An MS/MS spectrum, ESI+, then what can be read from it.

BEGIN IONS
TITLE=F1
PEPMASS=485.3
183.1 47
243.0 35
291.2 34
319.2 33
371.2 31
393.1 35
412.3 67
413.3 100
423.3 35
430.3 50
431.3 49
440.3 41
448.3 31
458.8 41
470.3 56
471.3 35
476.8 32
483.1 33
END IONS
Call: Tentative composition C24H46NaO8+. The call may need more than this one scan. Observed at 3.0 min.

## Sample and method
Species: Cyanobacteria
Acquired on: maXis
Preparation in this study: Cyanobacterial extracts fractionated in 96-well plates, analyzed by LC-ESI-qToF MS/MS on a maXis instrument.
Method: LC-ESI-qToF MS/MS, maXis
Dataset: Cyanobacteria
